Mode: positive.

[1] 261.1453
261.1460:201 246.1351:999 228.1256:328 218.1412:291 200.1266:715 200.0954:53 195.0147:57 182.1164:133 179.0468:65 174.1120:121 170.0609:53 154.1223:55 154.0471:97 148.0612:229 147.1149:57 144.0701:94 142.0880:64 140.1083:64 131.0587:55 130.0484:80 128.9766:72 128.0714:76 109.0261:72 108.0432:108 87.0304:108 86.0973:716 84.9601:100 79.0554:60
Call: Low-mass fragments fit 140.1083 C8H14NO+, 128.0714 C6H10NO2+, 86.0973 C5H12N+, 79.0554 C6H7+. Commonly read as 86.0973 (leucine or isoleucine immonium), though other structures fit. No formula scored well. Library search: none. Retention 49 s.

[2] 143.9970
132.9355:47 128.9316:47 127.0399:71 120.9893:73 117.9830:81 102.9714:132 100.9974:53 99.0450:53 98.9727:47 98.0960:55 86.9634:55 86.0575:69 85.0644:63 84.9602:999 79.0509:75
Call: Likely inorganic or metal-containing ion. Estimated probability 0.80. Retention 45 s.

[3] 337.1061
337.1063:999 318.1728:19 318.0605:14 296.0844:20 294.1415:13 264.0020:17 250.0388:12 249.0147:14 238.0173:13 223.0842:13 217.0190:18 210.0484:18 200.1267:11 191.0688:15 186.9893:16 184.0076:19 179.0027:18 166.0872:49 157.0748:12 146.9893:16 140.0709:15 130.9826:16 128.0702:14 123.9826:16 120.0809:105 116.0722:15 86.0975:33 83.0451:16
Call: Low-mass fragments fit 120.0809 C8H10N+, 86.0975 C5H12N+. Commonly read as 120.0809 (phenylalanine immonium), 86.0975 (leucine or isoleucine immonium), though other structures fit. No formula scored well. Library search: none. Retention 69 s.

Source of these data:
Source: Homo sapiens
MS platform: maXis
Study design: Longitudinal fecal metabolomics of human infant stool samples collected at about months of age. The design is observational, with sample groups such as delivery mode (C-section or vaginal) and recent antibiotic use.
Clinical group: vaginal birth
Extract: 90% EtOH
Treatment: antibiotic use within <1 week
Material: stool
Project: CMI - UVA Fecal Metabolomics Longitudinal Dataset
